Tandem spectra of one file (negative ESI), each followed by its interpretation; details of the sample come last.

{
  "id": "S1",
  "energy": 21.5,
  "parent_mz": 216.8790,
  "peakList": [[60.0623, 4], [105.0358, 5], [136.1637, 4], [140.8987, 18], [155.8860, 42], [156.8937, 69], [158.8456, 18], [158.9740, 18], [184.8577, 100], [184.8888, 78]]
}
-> Likely inorganic or metal-containing ion. (p = 0.80). It comes off at 30.8 min.

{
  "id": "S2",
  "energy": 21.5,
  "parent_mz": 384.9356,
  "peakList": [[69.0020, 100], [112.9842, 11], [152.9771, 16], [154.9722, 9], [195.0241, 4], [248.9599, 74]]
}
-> Likely inorganic or metal-containing ion. (p = 0.65) The spectrum may be mixed. It comes off at 30.7 min.

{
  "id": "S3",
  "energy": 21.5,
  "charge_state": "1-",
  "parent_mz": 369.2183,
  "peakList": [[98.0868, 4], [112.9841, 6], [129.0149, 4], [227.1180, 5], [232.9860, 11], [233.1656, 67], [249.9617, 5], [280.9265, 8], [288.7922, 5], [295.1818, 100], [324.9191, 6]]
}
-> Tentative composition C22H29N2O3-. This scan alone may not settle the call. (p = 0.72). It comes off at 30.8 min.
Assigned peaks: 227.1180 C14H15N2O-; 233.1656 C14H21N2O-; 295.1818 C19H23N2O-

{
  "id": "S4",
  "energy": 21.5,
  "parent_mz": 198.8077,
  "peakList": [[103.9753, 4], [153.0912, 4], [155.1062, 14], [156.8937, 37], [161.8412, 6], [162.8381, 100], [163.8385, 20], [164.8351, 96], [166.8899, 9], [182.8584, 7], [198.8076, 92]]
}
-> Likely inorganic or metal-containing ion. (p = 0.80) The spectrum may be mixed. It comes off at 30.7 min.

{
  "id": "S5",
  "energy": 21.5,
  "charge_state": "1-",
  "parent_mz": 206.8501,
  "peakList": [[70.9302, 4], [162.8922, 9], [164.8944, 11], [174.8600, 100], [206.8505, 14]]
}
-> Likely inorganic or metal-containing ion. (p = 0.80) The spectrum may be mixed. It comes off at 30.8 min.

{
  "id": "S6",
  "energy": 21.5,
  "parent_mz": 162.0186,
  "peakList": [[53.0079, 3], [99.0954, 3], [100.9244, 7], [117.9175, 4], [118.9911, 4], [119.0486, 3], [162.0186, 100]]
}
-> Likely inorganic or metal-containing ion. (p = 0.80). It comes off at 30.7 min.

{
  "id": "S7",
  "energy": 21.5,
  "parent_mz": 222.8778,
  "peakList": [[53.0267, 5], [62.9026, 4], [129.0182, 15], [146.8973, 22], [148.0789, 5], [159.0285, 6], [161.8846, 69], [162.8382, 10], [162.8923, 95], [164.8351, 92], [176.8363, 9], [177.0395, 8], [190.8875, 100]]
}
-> Likely inorganic or metal-containing ion. (p = 0.80). It comes off at 30.8 min.

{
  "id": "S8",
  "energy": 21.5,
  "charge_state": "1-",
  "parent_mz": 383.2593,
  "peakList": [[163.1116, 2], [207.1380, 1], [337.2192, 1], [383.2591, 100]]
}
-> Composition C25H35O3-; not identified further. This scan alone may not settle the call. It comes off at 30.7 min.

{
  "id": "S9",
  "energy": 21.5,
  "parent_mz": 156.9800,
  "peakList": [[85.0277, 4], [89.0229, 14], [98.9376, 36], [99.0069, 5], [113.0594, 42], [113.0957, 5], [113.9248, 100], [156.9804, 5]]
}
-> Likely inorganic or metal-containing ion. (p = 0.80) The spectrum may be mixed. It comes off at 30.8 min.

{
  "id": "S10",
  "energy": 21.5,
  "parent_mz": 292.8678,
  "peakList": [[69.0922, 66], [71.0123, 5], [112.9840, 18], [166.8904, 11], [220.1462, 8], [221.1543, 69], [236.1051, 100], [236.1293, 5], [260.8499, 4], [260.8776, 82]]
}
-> Likely inorganic or metal-containing ion. This scan alone may not settle the call. (p = 0.78) The spectrum may be mixed. It comes off at 30.7 min.

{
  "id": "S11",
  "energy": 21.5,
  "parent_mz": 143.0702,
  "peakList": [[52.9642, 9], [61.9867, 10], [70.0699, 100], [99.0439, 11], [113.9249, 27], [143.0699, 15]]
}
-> Likely inorganic or metal-containing ion. This scan alone may not settle the call. (p = 0.78) The spectrum may be mixed. It comes off at 30.7 min.

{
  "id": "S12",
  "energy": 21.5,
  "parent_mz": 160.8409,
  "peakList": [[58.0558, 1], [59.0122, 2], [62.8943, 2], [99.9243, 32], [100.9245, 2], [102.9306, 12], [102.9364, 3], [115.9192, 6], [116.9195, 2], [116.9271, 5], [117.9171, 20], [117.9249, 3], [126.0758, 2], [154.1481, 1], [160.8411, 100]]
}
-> Likely inorganic or metal-containing ion. (p = 0.80) The spectrum may be mixed. It comes off at 30.7 min.

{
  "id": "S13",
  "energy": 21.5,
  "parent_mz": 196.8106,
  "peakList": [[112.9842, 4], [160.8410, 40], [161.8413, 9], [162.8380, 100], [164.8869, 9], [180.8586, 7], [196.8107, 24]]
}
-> Likely inorganic or metal-containing ion. (p = 0.80) The spectrum may be mixed. It comes off at 30.8 min.

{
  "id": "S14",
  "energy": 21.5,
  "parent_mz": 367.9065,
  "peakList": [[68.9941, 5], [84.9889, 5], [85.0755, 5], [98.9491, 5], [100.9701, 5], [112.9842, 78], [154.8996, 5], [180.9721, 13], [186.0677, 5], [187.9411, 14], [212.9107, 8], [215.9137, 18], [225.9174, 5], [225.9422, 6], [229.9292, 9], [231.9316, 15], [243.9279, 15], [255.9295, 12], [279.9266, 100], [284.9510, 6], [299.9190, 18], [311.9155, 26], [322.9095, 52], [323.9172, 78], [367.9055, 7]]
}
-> Likely inorganic or metal-containing ion. (p = 0.80). It comes off at 30.7 min.

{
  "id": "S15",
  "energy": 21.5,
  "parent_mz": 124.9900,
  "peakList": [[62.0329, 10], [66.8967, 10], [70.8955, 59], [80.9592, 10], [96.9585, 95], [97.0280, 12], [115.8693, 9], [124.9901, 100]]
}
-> Likely inorganic or metal-containing ion. (p = 0.65). It comes off at 30.7 min.

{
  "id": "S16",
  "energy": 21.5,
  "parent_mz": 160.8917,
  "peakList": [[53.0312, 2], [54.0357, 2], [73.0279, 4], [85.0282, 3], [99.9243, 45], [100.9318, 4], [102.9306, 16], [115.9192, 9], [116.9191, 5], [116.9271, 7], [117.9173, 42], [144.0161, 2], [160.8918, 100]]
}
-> Likely inorganic or metal-containing ion. (p = 0.80) The spectrum may be mixed. It comes off at 30.8 min.

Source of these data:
Source: Solanum lycopersicum
MS platform: Thermo Q Exactive Plus Orbitrap
Sample: strain: Moneymaker; treatment: hypoxia (48 h waterlogging); method: C30 reversed phase, negative mode; material: roots; extract: isopropanol/chloroform/methanol lipid extraction; chromatography: Reversed phase; Thermo Accucore C30 (150 x 2.1mm,2.6um)
Title: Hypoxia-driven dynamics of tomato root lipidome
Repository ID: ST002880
